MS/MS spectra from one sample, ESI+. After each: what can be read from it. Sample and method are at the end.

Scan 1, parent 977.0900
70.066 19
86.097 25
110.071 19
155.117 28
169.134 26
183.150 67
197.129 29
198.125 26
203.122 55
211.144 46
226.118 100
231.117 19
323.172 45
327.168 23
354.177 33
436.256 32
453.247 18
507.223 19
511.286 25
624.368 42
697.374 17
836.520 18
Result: Small ions: 169.134 C9H17N2O+, 110.071 C5H8N3+, 86.097 C5H12N+. Commonly read as 110.071 (histidine immonium), 86.097 (leucine or isoleucine immonium), though other structures fit. Retention time: 5.1 min.

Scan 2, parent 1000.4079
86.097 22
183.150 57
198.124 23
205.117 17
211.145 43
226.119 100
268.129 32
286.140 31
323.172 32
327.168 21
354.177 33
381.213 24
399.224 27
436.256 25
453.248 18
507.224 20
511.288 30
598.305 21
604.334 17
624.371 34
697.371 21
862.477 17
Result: Small ions: 86.097 C5H12N+. Commonly read as 86.097 (leucine or isoleucine immonium), though other structures fit. Retention time: 5.1 min.

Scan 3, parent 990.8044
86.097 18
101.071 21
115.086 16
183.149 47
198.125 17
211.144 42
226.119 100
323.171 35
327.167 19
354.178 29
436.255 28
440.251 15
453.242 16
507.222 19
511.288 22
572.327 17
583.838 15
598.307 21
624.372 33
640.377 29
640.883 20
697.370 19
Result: Small ions: 115.086 C5H11N2O+, 101.071 C4H9N2O+, 86.097 C5H12N+. Commonly read as 86.097 (leucine or isoleucine immonium), though other structures fit. Retention time: 5.1 min.

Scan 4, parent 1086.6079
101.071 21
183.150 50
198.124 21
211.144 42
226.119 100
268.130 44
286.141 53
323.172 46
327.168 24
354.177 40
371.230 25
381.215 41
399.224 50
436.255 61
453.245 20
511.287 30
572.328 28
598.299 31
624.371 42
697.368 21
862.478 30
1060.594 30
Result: Small ions: 101.071 C4H9N2O+. Retention time: 5.1 min.

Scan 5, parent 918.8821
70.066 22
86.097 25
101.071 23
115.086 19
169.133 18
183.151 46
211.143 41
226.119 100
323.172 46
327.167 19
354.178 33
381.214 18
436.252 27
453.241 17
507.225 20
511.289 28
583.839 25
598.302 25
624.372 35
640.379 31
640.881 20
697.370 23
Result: Small ions: 115.086 C5H11N2O+, 101.071 C4H9N2O+, 86.097 C5H12N+, 70.066 C4H8N+. Commonly read as 86.097 (leucine or isoleucine immonium), 70.066 (proline immonium), though other structures fit. Retention time: 5.1 min.

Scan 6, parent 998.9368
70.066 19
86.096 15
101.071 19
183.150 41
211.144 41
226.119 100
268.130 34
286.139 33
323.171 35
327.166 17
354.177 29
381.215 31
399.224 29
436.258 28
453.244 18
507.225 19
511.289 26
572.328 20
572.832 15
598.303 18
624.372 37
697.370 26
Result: Small ions: 101.071 C4H9N2O+, 86.096 C5H12N+. Retention time: 5.1 min.

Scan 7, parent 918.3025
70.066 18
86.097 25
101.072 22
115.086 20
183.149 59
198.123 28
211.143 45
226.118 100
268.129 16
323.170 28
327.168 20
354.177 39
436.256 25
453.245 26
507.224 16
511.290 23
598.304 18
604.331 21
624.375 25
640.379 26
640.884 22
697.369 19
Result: Small ions: 115.086 C5H11N2O+, 86.097 C5H12N+, 70.066 C4H8N+. Commonly read as 86.097 (leucine or isoleucine immonium), 70.066 (proline immonium), though other structures fit. Retention time: 5.2 min.

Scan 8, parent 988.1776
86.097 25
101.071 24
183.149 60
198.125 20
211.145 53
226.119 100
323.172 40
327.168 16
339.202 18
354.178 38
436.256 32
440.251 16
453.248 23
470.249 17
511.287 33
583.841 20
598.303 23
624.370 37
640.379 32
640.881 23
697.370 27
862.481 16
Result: Small ions: 101.071 C4H9N2O+, 86.097 C5H12N+. Commonly read as 86.097 (leucine or isoleucine immonium), though other structures fit. Retention time: 5.2 min.

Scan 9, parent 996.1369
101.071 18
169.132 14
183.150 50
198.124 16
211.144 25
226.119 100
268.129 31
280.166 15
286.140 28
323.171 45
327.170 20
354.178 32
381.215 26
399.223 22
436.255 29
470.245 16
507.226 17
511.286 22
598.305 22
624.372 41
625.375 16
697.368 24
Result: Small ions: 101.071 C4H9N2O+. Retention time: 5.2 min.

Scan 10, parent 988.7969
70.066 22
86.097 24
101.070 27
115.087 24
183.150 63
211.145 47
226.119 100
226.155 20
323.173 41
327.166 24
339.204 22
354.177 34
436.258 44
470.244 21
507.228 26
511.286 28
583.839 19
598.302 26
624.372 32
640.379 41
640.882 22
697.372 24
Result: Small ions: 115.087 C5H11N2O+, 86.097 C5H12N+. Commonly read as 86.097 (leucine or isoleucine immonium), though other structures fit. Retention time: 5.2 min.

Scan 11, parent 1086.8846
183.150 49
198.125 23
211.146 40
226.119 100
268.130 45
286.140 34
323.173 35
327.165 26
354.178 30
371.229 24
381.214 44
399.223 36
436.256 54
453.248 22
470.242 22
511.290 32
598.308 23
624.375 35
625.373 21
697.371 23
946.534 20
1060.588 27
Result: Unknown. Retention time: 5.3 min.

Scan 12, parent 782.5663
86.097 8 C5H12N+
146.982 100 C2H5NaO4P+
164.992 6 C2H7NaO5P+
184.074 39
441.239 5 C21H39NaO6P+
575.504 13
576.508 4
577.519 29
578.523 12
597.486 24
598.489 12
599.501 47 C37H68NaO4+
600.506 20
721.479 25
722.481 11
723.493 58 C39H73NaO8P+ loss of C3H9N
724.497 25
725.500 7
780.551 38
782.566 98 C42H82NNaO8P+ (precursor)
Result: Likely the lipid PC 34:1 (C42H82NO8P, [M+Na]+). Retention time: 8.4 min.

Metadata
Organism: Homo sapiens
Acquired on: maXis
Study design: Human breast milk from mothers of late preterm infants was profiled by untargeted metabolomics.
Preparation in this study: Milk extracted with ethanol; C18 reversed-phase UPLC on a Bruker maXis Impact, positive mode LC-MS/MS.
Clinical group: healthy
Method: C18 RP-UPLC, positive mode, Bruker maXis Impact
Extract: ethanol
Material: breast milk
Keywords: SEED, untargeted metabolomics, human breast milk
